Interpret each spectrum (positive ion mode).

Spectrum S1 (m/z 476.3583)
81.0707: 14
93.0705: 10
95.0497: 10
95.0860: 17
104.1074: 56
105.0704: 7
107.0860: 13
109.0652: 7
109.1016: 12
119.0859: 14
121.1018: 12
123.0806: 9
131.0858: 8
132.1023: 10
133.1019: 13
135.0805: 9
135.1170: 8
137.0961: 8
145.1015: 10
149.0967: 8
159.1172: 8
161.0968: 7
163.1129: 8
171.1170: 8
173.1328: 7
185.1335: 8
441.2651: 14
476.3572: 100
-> Tentative composition C25H50NO7+. Confidence 0.79. It comes off at 606 s.
Annotated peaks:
  m/z 476.3572 precursor
  m/z 185.1335 C14H17+
  m/z 173.1328 C13H17+
  m/z 171.1170 C13H15+
  m/z 163.1129 C11H15O+
  m/z 161.0968 C11H13O+
  m/z 159.1172 C12H15+
  m/z 149.0967 C10H13O+
  m/z 137.0961 C9H13O+
  m/z 135.1170 C10H15+
  m/z 135.0805 C9H11O+
  m/z 133.1019 C10H13+
  m/z 132.1023 C6H14NO2+
  m/z 131.0858 C10H11+
  m/z 123.0806 C8H11O+
  m/z 121.1018 C9H13+
  m/z 119.0859 C9H11+
  m/z 109.1016 C8H13+
  m/z 109.0652 C7H9O+
  m/z 107.0860 C8H11+
  m/z 105.0704 C8H9+
  m/z 104.1074 C5H14NO+
  m/z 95.0860 C7H11+
  m/z 95.0497 C6H7O+
  m/z 93.0705 C7H9+
  m/z 81.0707 C6H9+

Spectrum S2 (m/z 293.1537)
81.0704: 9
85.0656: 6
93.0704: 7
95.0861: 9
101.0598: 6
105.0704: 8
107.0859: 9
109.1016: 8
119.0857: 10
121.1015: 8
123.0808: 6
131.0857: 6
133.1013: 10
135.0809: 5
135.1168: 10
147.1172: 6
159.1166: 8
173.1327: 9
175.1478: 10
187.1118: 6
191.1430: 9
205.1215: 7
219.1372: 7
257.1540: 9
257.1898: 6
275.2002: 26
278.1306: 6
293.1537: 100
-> Tentative composition C20H21O2+. Confidence 0.56. It comes off at 609 s.
Annotated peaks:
  m/z 293.1537 precursor
  m/z 278.1306 C19H18O2+•
  m/z 187.1118 C13H15O+
  m/z 173.1327 C13H17+
  m/z 159.1166 C12H15+
  m/z 147.1172 C11H15+
  m/z 135.1168 C10H15+
  m/z 135.0809 C9H11O+
  m/z 133.1013 C10H13+
  m/z 131.0857 C10H11+
  m/z 123.0808 C8H11O+
  m/z 121.1015 C9H13+
  m/z 119.0857 C9H11+
  m/z 109.1016 C8H13+
  m/z 107.0859 C8H11+
  m/z 105.0704 C8H9+
  m/z 101.0598 C5H9O2+
  m/z 95.0861 C7H11+
  m/z 93.0704 C7H9+
  m/z 85.0656 C5H9O+
  m/z 81.0704 C6H9+

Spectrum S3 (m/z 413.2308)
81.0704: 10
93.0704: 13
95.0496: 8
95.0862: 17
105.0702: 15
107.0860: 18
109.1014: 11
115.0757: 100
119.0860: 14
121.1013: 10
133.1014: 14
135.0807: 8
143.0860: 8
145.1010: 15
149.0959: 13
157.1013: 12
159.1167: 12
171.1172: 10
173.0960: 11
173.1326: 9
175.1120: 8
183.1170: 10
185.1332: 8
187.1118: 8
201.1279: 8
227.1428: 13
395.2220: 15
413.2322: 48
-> Tentative composition C25H33O5+. This ion alone may not settle the call. Confidence 0.62. It comes off at 610 s.
Annotated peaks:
  m/z 413.2322 precursor
  m/z 395.2220 C25H31O4+
  m/z 201.1279 C14H17O+
  m/z 187.1118 C13H15O+
  m/z 185.1332 C14H17+
  m/z 183.1170 C14H15+
  m/z 175.1120 C12H15O+
  m/z 173.1326 C13H17+
  m/z 173.0960 C12H13O+
  m/z 171.1172 C13H15+
  m/z 159.1167 C12H15+
  m/z 157.1013 C12H13+
  m/z 149.0959 C10H13O+
  m/z 143.0860 C11H11+
  m/z 135.0807 C9H11O+
  m/z 133.1014 C10H13+
  m/z 121.1013 C9H13+
  m/z 119.0860 C9H11+
  m/z 115.0757 C6H11O2+
  m/z 109.1014 C8H13+
  m/z 107.0860 C8H11+
  m/z 105.0702 C8H9+
  m/z 95.0862 C7H11+
  m/z 95.0496 C6H7O+
  m/z 93.0704 C7H9+
  m/z 81.0704 C6H9+

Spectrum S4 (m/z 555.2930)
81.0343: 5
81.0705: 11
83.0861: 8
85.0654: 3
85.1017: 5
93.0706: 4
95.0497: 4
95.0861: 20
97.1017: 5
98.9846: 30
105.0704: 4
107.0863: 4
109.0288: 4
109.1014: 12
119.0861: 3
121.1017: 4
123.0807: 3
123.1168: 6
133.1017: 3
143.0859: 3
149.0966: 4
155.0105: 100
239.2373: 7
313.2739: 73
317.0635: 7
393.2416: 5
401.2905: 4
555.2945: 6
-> Likely the lipid LPI 16:0 (C25H49O12P, [M+H-H2O]+). Confidence 0.80. It comes off at 612 s.
Annotated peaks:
  m/z 555.2945 precursor
  m/z 393.2416 C19H38O6P+
  m/z 317.0635 C9H18O10P+
  m/z 313.2739 C19H37O3+
  m/z 239.2373 C16H31O+
  m/z 155.0105 C3H8O5P+
  m/z 123.1168 C9H15+
  m/z 121.1017 C9H13+
  m/z 109.1014 C8H13+
  m/z 109.0288 C6H5O2+
  m/z 98.9846 H4O4P+
  m/z 97.1017 C7H13+
  m/z 95.0861 C7H11+
  m/z 95.0497 C6H7O+
  m/z 85.1017 C6H13+
  m/z 83.0861 C6H11+
  m/z 81.0705 C6H9+
  m/z 81.0343 C5H5O+

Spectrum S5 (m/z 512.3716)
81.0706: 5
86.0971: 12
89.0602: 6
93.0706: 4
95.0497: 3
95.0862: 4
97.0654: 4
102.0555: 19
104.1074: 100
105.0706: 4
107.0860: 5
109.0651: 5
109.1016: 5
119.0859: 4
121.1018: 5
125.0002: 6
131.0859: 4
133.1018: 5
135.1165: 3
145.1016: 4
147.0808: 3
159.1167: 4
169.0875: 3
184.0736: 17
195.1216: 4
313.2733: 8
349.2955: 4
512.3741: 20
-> C25H55NO7P+; most likely C25H54NO7P as [M+H]+. No structure assigned. Class: Glycerophospholipids. Confidence 0.81. It comes off at 612 s.
Annotated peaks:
  m/z 512.3741 precursor
  m/z 184.0736 C5H15NO4P+
  m/z 133.1018 C10H13+
  m/z 125.0002 C2H6O4P+
  m/z 121.1018 C9H13+
  m/z 109.1016 C8H13+
  m/z 109.0651 C7H9O+
  m/z 107.0860 C8H11+
  m/z 105.0706 C8H9+
  m/z 104.1074 C5H14NO+
  m/z 102.0555 C4H8NO2+
  m/z 86.0971 C5H12N+
  m/z 81.0706 C6H9+

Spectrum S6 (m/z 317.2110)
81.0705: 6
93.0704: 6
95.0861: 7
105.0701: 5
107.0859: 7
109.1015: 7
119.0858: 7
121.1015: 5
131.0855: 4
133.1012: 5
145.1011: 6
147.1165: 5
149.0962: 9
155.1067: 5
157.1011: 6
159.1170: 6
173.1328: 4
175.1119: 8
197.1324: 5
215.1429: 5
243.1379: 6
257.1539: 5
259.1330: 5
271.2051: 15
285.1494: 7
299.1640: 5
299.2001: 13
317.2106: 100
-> Ion formula C20H29O3+; adduct and structure open. Confidence 1.00. It comes off at 613 s.
Annotated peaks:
  m/z 317.2106 precursor
  m/z 259.1330 C16H19O3+
  m/z 257.1539 C17H21O2+
  m/z 243.1379 C16H19O2+
  m/z 215.1429 C15H19O+
  m/z 197.1324 C15H17+
  m/z 175.1119 C12H15O+
  m/z 173.1328 C13H17+
  m/z 159.1170 C12H15+
  m/z 157.1011 C12H13+
  m/z 155.1067 C9H15O2+
  m/z 149.0962 C10H13O+
  m/z 147.1165 C11H15+
  m/z 133.1012 C10H13+
  m/z 131.0855 C10H11+
  m/z 121.1015 C9H13+
  m/z 119.0858 C9H11+
  m/z 109.1015 C8H13+
  m/z 107.0859 C8H11+
  m/z 105.0701 C8H9+
  m/z 95.0861 C7H11+
  m/z 93.0704 C7H9+
  m/z 81.0705 C6H9+

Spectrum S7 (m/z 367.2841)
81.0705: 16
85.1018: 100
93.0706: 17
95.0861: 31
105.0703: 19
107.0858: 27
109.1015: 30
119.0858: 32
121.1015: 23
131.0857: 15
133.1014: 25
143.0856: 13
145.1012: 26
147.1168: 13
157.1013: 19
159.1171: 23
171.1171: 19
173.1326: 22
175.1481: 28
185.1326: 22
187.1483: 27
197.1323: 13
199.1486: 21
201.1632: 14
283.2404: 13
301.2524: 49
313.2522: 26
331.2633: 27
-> C22H39O4+; most likely C22H38O4 as [M+H]+. No structure assigned. Confidence 0.75. It comes off at 614 s.
Annotated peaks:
  m/z 331.2633 C22H35O2+
  m/z 199.1486 C15H19+
  m/z 197.1323 C15H17+
  m/z 187.1483 C14H19+
  m/z 185.1326 C14H17+
  m/z 175.1481 C13H19+
  m/z 173.1326 C13H17+
  m/z 171.1171 C13H15+
  m/z 159.1171 C12H15+
  m/z 157.1013 C12H13+
  m/z 147.1168 C11H15+
  m/z 143.0856 C11H11+
  m/z 133.1014 C10H13+
  m/z 131.0857 C10H11+
  m/z 121.1015 C9H13+
  m/z 119.0858 C9H11+
  m/z 109.1015 C8H13+
  m/z 107.0858 C8H11+
  m/z 105.0703 C8H9+
  m/z 95.0861 C7H11+
  m/z 93.0706 C7H9+
  m/z 85.1018 C6H13+
  m/z 81.0705 C6H9+

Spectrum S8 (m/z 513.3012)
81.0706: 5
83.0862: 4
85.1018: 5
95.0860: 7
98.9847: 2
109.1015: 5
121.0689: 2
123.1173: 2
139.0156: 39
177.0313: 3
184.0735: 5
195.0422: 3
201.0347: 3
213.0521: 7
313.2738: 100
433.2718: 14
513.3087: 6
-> Tentative composition C22H45N2O11+. This ion alone may not settle the call. Confidence 0.61. It comes off at 615 s.
Annotated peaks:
  m/z 513.3087 precursor
  m/z 313.2738 C19H37O3+
  m/z 213.0521 C8H9N2O5+
  m/z 109.1015 C8H13+
  m/z 95.0860 C7H11+
  m/z 85.1018 C6H13+
  m/z 81.0706 C6H9+

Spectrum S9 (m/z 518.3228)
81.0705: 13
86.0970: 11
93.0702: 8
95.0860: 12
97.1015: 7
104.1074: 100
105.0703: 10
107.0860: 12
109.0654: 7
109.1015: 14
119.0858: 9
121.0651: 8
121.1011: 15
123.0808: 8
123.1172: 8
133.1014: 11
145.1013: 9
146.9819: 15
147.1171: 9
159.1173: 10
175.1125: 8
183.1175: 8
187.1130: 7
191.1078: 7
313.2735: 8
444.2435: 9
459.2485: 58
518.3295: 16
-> A weak lead: LPC 16:0, C24H50NO7P, [M+Na]+. Confidence 0.56. It comes off at 616 s.
Annotated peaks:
  m/z 518.3295 precursor
  m/z 459.2485 C21H41NaO7P+
  m/z 191.1078 C12H15O2+
  m/z 187.1130 C13H15O+
  m/z 183.1175 C14H15+
  m/z 175.1125 C12H15O+
  m/z 159.1173 C12H15+
  m/z 147.1171 C11H15+
  m/z 146.9819 C2H5NaO4P+
  m/z 133.1014 C10H13+
  m/z 123.1172 C9H15+
  m/z 123.0808 C8H11O+
  m/z 121.1011 C9H13+
  m/z 121.0651 C8H9O+
  m/z 119.0858 C9H11+
  m/z 109.1015 C8H13+
  m/z 109.0654 C7H9O+
  m/z 107.0860 C8H11+
  m/z 105.0703 C8H9+
  m/z 104.1074 C5H14NO+
  m/z 97.1015 C7H13+
  m/z 95.0860 C7H11+
  m/z 93.0702 C7H9+
  m/z 86.0970 C5H12N+
  m/z 81.0705 C6H9+

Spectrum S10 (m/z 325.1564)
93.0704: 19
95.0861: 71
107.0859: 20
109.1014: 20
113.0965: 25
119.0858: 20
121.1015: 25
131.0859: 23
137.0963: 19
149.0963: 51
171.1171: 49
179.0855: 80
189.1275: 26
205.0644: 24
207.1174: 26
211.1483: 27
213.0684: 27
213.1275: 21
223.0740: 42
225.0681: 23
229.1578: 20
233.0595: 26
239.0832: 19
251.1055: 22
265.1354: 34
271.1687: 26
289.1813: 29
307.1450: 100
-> Probably not a sample metabolite as such: calcium adduct ion, CaC15H27NO4+. Confidence 0.53. It comes off at 616 s.

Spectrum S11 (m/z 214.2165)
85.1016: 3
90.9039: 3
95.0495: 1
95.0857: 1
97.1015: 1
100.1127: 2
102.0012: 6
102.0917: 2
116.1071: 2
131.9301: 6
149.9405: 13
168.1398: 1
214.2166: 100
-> Tentative composition C13H28NO+. It comes off at 618 s.

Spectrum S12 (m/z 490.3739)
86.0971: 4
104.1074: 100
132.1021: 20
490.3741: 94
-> Likely LDGCC 16:0, CCCCCCCCCCCCCCCC(=O)OCC(O)COC(OCC[N+](C)(C)C)C(=O)[O-] or a close isomer (C26H51NO7, [M+H]+). Confidence 0.84. It comes off at 619 s.
Possible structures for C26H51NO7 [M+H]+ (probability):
  84% LDGCC 16:0, CCCCCCCCCCCCCCCC(=O)OCC(O)COC(OCC[N+](C)(C)C)C(=O)[O-]
  16% something else
Annotated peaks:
  m/z 490.3741 precursor
  m/z 132.1021 C6H14NO2+
  m/z 104.1074 C5H14NO+

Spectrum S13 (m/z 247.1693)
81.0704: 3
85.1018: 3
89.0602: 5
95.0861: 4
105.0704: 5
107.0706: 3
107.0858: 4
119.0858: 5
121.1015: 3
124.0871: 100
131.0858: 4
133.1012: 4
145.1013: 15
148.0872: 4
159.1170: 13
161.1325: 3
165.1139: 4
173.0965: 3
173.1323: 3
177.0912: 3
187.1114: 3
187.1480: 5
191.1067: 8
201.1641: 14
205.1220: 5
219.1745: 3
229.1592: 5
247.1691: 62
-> Ion formula C16H23O2+; adduct and structure open. This scan alone may not settle the call. It comes off at 620 s.

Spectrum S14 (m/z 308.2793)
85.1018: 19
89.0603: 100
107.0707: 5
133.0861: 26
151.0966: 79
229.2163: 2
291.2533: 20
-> Tentatively 2-[2-(2-decoxyethoxy)ethoxy]ethanol, CCCCCCCCCCOCCOCCOCCO or a related isomer (C16H34O4, [M+NH4]+). Confidence 0.56. It comes off at 622 s.
Possible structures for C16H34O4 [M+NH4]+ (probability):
  56% 2-[2-(2-decoxyethoxy)ethoxy]ethanol, CCCCCCCCCCOCCOCCOCCO
  11% 2-[2-[2-(8-methylnonoxy)ethoxy]ethoxy]ethanol, CC(C)CCCCCCCOCCOCCOCCO
  33% something else
Annotated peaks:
  m/z 291.2533 C16H35O4+
  m/z 151.0966 C6H15O4+
  m/z 107.0707 C4H11O3+
  m/z 85.1018 C6H13+

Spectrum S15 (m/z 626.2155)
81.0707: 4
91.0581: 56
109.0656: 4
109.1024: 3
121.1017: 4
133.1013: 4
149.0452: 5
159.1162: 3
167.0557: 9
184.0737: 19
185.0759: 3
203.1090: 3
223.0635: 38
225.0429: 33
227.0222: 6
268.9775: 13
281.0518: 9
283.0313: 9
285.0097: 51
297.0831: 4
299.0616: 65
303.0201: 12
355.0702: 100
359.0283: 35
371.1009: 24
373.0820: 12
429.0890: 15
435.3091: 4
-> Reads as siloxane background ion. Confidence 0.95. It comes off at 624 s.

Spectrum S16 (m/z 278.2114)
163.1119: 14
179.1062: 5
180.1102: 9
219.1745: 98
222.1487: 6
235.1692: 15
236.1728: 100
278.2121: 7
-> Tentative composition C17H28NO2+. Confidence 0.73. It comes off at 624 s.
Annotated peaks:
  m/z 278.2121 precursor
  m/z 235.1692 C15H23O2+
  m/z 222.1487 C13H20NO2+
  m/z 219.1745 C15H23O+
  m/z 163.1119 C11H15O+

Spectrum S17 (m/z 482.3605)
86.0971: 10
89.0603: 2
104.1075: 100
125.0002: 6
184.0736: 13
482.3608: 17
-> Likely the lipid LPC O-16:0 (C24H52NO6P, [M+H]+). Confidence 0.83. It comes off at 626 s.
Annotated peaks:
  m/z 482.3608 precursor
  m/z 184.0736 C5H15NO4P+
  m/z 125.0002 C2H6O4P+
  m/z 104.1075 C5H14NO+
  m/z 86.0971 C5H12N+

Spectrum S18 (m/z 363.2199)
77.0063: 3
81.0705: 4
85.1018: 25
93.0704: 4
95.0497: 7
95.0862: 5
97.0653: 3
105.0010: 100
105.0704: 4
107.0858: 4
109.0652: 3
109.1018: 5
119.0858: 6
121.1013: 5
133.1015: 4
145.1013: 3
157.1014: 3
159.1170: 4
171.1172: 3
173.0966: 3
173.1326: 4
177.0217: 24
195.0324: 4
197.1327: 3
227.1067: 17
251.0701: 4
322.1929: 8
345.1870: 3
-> C18H35O5S+; most likely C18H34O5S as [M+H]+. No structure assigned. This scan alone may not settle the call. Confidence 0.91. It comes off at 626 s.
Possible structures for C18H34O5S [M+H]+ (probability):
  11% CCCCCCCCCCCCOC(=O)CCS(=O)CCC(=O)O (in silico)
  89% something else
Annotated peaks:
  m/z 177.0217 C6H9O4S+
  m/z 159.1170 C12H15+
  m/z 133.1015 C10H13+
  m/z 121.1013 C9H13+
  m/z 119.0858 C9H11+
  m/z 109.1018 C8H13+
  m/z 107.0858 C8H11+
  m/z 105.0010 C3H5O2S+
  m/z 95.0862 C7H11+
  m/z 95.0497 C6H7O+
  m/z 93.0704 C7H9+
  m/z 85.1018 C6H13+
  m/z 81.0705 C6H9+

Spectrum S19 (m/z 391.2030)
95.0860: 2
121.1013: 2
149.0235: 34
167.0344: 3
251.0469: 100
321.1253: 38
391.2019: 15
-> C22H32O4P+; most likely C22H31O4P as [M+H]+. No structure assigned. Confidence 0.99. It comes off at 627 s.
Possible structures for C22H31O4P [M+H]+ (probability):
  11% bis[4-(2-methylbutan-2-yl)phenyl] hydrogen phosphate, CCC(C)(C)c1ccc(OP(=O)(O)Oc2ccc(C(C)(C)CC)cc2)cc1
  89% something else
Annotated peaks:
  m/z 391.2019 precursor
  m/z 321.1253 C17H22O4P+
  m/z 251.0469 C12H12O4P+

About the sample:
Source given for the study: environmental samples
Acquired on: Q Exactive
Preparation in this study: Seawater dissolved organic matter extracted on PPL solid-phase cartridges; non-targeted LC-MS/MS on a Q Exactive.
Setting: California Current Ecosystem, summer 2019
Extract: PPL solid-phase extraction
Material: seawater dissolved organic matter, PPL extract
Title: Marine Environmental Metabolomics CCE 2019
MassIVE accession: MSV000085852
